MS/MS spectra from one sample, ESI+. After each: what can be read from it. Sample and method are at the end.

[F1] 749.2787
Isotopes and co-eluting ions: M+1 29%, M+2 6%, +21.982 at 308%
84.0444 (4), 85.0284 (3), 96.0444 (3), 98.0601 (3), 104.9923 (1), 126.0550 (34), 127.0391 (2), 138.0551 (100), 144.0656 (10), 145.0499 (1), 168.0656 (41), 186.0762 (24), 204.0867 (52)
[M+H]+ of C28H48N2O21; a weak lead is CC(=O)NC1C(OC2C(CO)OC(OC3C(O)C(CO)OC(O)C3NC(C)=O)C(O)C2O)OC(CO)C(OC2OC(CO)C(O)C(O)C2O)C1O or something close to it. Likely class: Organooxygen compounds. It comes off at 1191 s.
Peak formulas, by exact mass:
204.0867: C8H14NO5+
186.0762: C8H12NO4+
168.0656: C8H10NO3+
144.0656: C6H10NO3+
138.0551: C7H8NO2+
126.0550: C6H8NO2+
84.0444: C4H6NO+

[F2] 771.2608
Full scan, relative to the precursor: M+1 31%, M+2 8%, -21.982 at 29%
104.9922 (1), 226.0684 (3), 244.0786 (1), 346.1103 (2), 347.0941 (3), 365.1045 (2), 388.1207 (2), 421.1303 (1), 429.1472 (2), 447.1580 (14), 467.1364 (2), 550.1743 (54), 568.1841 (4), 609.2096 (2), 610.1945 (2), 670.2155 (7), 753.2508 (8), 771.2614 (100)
Likely formula C28H48N2O21 ([M+Na]+, ion C28H48N2NaO21+). Likely class: Organooxygen compounds. It comes off at 1187 s.
Structure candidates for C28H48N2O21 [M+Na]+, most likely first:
alpha-Galp-(1->3)-Galp-(1->4)-GlcpNAc-(1->6)-GalpNAc, CC(=O)NC1C(O)OC(COC2OC(CO)C(OC3OC(CO)C(O)C(OC4OC(CO)C(O)C(O)C4O)C3O)C(O)C2NC(C)=O)C(O)C1O (0.21)
alpha-Manp-(1->3)-Manp-(1->4)-GlcpNAc-(1->4)-GlcpNAc, CC(=O)NC1C(O)OC(CO)C(OC2OC(CO)C(OC3OC(CO)C(O)C(OC4OC(CO)C(O)C(O)C4O)C3O)C(O)C2NC(C)=O)C1O (0.18)
CC(=O)NC1C(O)OC(COC2OC(CO)C(OC3OC(CO)C(OC4OC(CO)C(O)C(O)C4O)C(O)C3O)C(O)C2NC(C)=O)C(O)C1O (0.11)
Glycan Man2a, CC(=O)NC1C(O)OC(CO)C(OC2OC(CO)C(OC3OC(COC4OC(CO)C(O)C(O)C4O)C(O)C(O)C3O)C(O)C2NC(C)=O)C1O (0.11)
CC(=O)NC1C(O)OC(CO)C(OC2OC(CO)C(OC3OC(CO)C(OC4OC(CO)C(O)C(O)C4O)C(O)C3O)C(O)C2NC(C)=O)C1O (0.07)
something else (0.32)
Peak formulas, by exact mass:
771.2614: C28H48N2NaO21+ precursor
753.2508: C28H46N2NaO20+ loss of H2O
670.2155: C24H41NNaO19+
568.1841: C20H35NNaO16+
550.1743: C20H33NNaO15+
447.1580: C16H28N2NaO11+
226.0684: C8H13NNaO5+

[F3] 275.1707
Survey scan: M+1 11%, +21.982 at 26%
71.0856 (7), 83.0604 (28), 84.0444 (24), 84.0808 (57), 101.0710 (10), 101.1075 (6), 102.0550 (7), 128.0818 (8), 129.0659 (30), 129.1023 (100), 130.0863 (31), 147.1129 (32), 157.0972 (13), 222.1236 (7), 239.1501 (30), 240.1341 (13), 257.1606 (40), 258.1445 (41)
[M+H]+ of C11H22N4O4; a weak lead is Gln-Lys, NCCCCC(NC(=O)C(N)CCC(N)=O)C(=O)O or something close to it. Likely class: Carboxylic acids and derivatives. It comes off at 1204 s.
Structure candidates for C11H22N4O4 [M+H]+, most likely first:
Gln-Lys, NCCCCC(NC(=O)C(N)CCC(N)=O)C(=O)O (0.64)
Lys-Gln, NCCCCC(N)C(=O)NC(CCC(N)=O)C(=O)O (0.04)
something else (0.32)
Peak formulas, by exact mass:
258.1445: C11H20N3O4+ loss of NH3
257.1606: C11H21N4O3+ loss of H2O
240.1341: C11H18N3O3+ loss of H2O + NH3
239.1501: C11H19N4O2+ loss of 2 H2O
222.1236: C11H16N3O2+ loss of 2 H2O + NH3
157.0972: C7H13N2O2+
147.1129: C6H15N2O2+
130.0863: C6H12NO2+
129.1023: C6H13N2O+
129.0659: C5H9N2O2+
128.0818: C5H10N3O+
102.0550: C4H8NO2+
101.1075: C5H13N2+
101.0710: C4H9N2O+
84.0808: C5H10N+
84.0444: C4H6NO+
83.0604: C4H7N2+
71.0856: C5H11+

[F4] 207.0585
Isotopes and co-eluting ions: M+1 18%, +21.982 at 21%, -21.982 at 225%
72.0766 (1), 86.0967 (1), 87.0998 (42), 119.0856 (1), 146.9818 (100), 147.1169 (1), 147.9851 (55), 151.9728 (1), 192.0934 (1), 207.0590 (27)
[M+Na]+ of C5H14NO4P, probably Phosphocholine, C[N+](C)(C)CCOP(=O)([O-])O. The selected precursor is its M+1 isotope peak. It comes off at 1206 s.

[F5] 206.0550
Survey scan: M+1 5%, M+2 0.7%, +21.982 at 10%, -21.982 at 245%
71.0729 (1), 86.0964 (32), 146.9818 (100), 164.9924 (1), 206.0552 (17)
[M+Na]+ of C5H14NO4P, probably Phosphocholine, C[N+](C)(C)CCOP(=O)([O-])O. Likely class: Organic phosphoric acids and derivatives. It comes off at 1207 s.
Structure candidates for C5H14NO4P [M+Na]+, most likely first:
Phosphocholine, C[N+](C)(C)CCOP(=O)([O-])O (0.90)
something else (0.10)
Peak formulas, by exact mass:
206.0552: C5H14NNaO4P+ precursor
146.9818: C2H5NaO4P+ loss of C3H9N
86.0964: C5H12N+

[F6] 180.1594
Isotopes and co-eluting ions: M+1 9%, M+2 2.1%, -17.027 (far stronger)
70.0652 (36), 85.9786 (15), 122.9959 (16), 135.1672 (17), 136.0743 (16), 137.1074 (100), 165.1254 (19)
Unassigned. It comes off at 1222 s.

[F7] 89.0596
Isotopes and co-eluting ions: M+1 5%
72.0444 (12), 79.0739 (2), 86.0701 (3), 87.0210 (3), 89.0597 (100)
Ion formula probably C4H9O2+. It comes off at 1176 s.

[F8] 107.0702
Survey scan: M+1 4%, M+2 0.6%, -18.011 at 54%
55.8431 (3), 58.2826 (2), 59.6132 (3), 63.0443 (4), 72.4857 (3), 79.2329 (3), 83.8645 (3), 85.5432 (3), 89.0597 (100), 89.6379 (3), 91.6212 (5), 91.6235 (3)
[M+H]+ of C4H10O3, probably Diethylene glycol, OCCOCCO. Likely class: Organooxygen compounds. It comes off at 1221 s.
Structure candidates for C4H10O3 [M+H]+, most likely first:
Diethylene glycol, OCCOCCO (0.71)
something else (0.29)
Peak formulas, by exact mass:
89.0597: C4H9O2+ loss of H2O
63.0443: C2H7O2+ loss of C2H4O

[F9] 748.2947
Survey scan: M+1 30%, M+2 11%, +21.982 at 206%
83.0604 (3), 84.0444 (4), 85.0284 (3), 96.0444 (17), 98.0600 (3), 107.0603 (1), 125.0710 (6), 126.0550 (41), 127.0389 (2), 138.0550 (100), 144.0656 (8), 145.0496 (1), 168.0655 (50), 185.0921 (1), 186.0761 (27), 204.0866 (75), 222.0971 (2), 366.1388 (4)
Ion formula probably C28H50N3O20+. Likely class: Organooxygen compounds. This ion alone may not settle the call. It comes off at 1217 s.
Peak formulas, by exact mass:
204.0866: C8H14NO5+
186.0761: C8H12NO4+
168.0655: C8H10NO3+
144.0656: C6H10NO3+
138.0550: C7H8NO2+
126.0550: C6H8NO2+
125.0710: C6H9N2O+
96.0444: C5H6NO+
84.0444: C4H6NO+

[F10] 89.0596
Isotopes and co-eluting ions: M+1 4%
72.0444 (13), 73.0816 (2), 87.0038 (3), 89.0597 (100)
Ion formula probably C4H9O2+. It comes off at 1219 s.

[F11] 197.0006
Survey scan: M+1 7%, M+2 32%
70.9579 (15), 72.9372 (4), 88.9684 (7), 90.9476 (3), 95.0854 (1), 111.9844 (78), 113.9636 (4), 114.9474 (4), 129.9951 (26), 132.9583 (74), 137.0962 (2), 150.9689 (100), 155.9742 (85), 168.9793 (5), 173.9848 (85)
Likely inorganic or metal-containing ion. It comes off at 1231 s.

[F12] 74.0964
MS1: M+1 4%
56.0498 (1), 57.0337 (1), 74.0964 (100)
Ion formula C4H12N+; adduct and structure open. It comes off at 1188 s.

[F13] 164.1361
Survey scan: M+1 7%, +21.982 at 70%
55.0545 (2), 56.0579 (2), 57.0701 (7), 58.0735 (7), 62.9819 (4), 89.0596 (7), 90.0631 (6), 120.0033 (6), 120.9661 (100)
Unknown. It comes off at 1172 s.

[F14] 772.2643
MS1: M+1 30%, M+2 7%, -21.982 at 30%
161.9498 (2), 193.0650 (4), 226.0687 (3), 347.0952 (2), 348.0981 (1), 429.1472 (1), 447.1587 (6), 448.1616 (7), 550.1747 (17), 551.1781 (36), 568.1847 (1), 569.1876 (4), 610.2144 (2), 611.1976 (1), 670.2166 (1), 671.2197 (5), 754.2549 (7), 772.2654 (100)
[M+Na]+ of C28H48N2O21; a weak lead is alpha-Galp-(1->3)-Galp-(1->4)-GlcpNAc-(1->3)-GalpNAc, CC(=O)NC1C(OC2C(O)C(CO)OC(O)C2NC(C)=O)OC(CO)C(OC2OC(CO)C(O)C(OC3OC(CO)C(O)C(O)C3O)C2O)C1O or something close to it. Likely class: Organooxygen compounds. The selected precursor is its M+1 isotope peak. It comes off at 1192 s.

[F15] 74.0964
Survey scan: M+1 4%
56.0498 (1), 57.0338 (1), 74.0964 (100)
Ion formula C4H12N+; adduct and structure open. A better scan would help confirm this. It comes off at 1217 s.

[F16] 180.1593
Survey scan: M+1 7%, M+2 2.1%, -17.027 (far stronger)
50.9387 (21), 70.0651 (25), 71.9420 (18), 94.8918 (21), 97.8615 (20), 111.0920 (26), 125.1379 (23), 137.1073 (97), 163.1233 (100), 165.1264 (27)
Not annotated. It comes off at 1186 s.

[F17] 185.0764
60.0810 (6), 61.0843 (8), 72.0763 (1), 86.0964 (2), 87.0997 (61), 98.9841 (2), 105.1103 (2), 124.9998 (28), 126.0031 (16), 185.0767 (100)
Ion formula C5H15NO4P+; adduct and structure open. The selected precursor is its M+1 isotope peak. The spectrum may be mixed. It comes off at 1229 s.

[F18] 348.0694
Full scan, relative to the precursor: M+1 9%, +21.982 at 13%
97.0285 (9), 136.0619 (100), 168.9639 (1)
[M+H]+ of C10H14N5O7P; probably adenosine 5'-monophosphate, Nc1ncnc2c1ncn2C1OC(COP(=O)(O)O)C(O)C1O or a near isomer. It comes off at 1218 s.
Structure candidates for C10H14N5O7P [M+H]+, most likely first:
adenosine 5'-monophosphate, Nc1ncnc2c1ncn2C1OC(COP(=O)(O)O)C(O)C1O (0.48)
2'-Adenylic acid, Nc1ncnc2c1ncn2C1OC(CO)C(O)C1OP(=O)(O)O (0.14)
3'-AMP, Nc1ncnc2c1ncn2C1OC(CO)C(OP(=O)(O)O)C1O (0.04)
something else (0.34)
Peak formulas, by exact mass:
136.0619: C5H6N5+
97.0285: C5H5O2+

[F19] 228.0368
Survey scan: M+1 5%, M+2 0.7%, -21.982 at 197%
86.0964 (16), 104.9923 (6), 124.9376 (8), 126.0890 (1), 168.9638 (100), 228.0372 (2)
Likely inorganic or metal-containing ion. It comes off at 1195 s.

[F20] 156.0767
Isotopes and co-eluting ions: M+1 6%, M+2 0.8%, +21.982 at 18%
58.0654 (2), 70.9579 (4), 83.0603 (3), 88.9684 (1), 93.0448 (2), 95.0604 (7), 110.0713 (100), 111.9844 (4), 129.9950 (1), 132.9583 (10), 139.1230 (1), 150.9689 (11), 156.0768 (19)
Tentatively histidine, NC(Cc1c[nH]cn1)C(=O)O (C6H9N3O2, [M+H]+). Likely class: Carboxylic acids and derivatives. It comes off at 1212 s.
Structure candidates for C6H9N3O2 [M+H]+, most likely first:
histidine, NC(Cc1c[nH]cn1)C(=O)O (0.67)
something else (0.33)
Peak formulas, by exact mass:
156.0768: C6H10N3O2+ precursor
110.0713: C5H8N3+ loss of CH2O2
95.0604: C5H7N2+ loss of CH3NO2

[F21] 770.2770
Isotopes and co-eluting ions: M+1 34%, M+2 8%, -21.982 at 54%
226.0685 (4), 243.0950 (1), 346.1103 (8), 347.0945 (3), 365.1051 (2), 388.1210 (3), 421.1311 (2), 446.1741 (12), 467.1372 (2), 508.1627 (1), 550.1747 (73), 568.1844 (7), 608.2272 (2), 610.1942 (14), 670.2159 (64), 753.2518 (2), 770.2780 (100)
Likely formula C28H49N3O20 ([M+Na]+, ion C28H49N3NaO20+). Likely class: Organooxygen compounds. It comes off at 1215 s.
Peak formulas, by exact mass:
770.2780: C28H49N3NaO20+ precursor
670.2159: C24H41NNaO19+
446.1741: C16H29N3NaO10+
226.0685: C8H13NNaO5+

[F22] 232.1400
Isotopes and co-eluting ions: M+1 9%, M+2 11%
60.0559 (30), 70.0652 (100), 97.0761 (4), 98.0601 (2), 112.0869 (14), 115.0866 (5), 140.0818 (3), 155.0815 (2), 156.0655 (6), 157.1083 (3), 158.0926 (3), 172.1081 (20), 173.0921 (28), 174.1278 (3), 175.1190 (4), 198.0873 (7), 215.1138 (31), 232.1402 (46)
[M+H]+ of C8H17N5O3; a weak lead is Gly-Arg, N=C(N)NCCCC(NC(=O)CN)C(=O)O or something close to it. Likely class: Carboxylic acids and derivatives. It comes off at 1219 s.
Structure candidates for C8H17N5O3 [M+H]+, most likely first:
Gly-Arg, N=C(N)NCCCC(NC(=O)CN)C(=O)O (0.37)
Arginylglycine, N=C(N)NCCCC(N)C(=O)NCC(=O)O (0.03)
something else (0.60)
Peak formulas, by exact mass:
232.1402: C8H18N5O3+ precursor
215.1138: C8H15N4O3+ loss of NH3
175.1190: C6H15N4O2+ loss of C2H3NO
173.0921: C7H13N2O3+ loss of CH5N3
172.1081: C7H14N3O2+ loss of CH4N2O
115.0866: C5H11N2O+
112.0869: C5H10N3+
70.0652: C4H8N+

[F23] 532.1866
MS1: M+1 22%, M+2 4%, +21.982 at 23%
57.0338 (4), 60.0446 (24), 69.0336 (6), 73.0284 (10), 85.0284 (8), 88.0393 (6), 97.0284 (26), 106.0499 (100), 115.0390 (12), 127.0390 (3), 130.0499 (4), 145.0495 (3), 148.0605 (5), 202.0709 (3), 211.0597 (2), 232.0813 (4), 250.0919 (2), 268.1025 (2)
Ranked ion formulas (unconfirmed): C19H34NO16+ (100% of fragment height). If C19H34NO16+: fragments: 148.0605 C5H10NO4+, 115.0390 C5H7O3+, 106.0499 C3H8NO3+, 97.0284 C5H5O2+, 88.0393 C3H6NO2+, 85.0284 C4H5O2+, 73.0284 C3H5O2+, 69.0336 C4H5O+, 60.0446 C2H6NO+. It comes off at 1227 s.

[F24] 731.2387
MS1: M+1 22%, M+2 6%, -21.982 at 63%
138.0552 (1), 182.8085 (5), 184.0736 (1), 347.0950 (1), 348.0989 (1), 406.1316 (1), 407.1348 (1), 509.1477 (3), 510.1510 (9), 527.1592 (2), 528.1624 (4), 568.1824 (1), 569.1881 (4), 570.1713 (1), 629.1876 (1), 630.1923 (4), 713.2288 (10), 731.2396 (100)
Ion formula C26H45NNaO21+; adduct and structure open. The selected precursor is its M+1 isotope peak. It comes off at 1232 s.

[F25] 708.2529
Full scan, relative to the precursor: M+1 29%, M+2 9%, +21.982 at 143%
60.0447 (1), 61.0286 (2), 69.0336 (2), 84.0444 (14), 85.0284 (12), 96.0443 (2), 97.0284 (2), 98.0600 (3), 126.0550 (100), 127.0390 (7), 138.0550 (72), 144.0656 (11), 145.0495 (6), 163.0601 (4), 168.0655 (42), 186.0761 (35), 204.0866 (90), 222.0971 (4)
[M+H]+ of C26H45NO21; a weak lead is (a-mannosyl)2-b-mannosyl-N-acetylglucosamine, CC(=O)NC1C(O)OC(CO)C(OC2OC(CO)C(O)C(OC3OC(CO)C(O)C(OC4OC(CO)C(O)C(O)C4O)C3O)C2O)C1O or something close to it. Likely class: Organooxygen compounds. It comes off at 1230 s.
Peak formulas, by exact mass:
204.0866: C8H14NO5+
186.0761: C8H12NO4+
168.0655: C8H10NO3+
145.0495: C6H9O4+
144.0656: C6H10NO3+
138.0550: C7H8NO2+
127.0390: C6H7O3+
126.0550: C6H8NO2+
85.0284: C4H5O2+
84.0444: C4H6NO+

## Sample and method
Source: Mus musculus
MS platform: Thermo Exactive Plus Orbitrap
Sample: time: 9 h; method: HILIC, positive mode; genotype: wild type; treatment: medium control (no LPS, complete medium); material: bone marrow-derived macrophages; chromatography: HILIC; XBridge BEH Amide (150 x 2.1mm, 2.5um)
Study: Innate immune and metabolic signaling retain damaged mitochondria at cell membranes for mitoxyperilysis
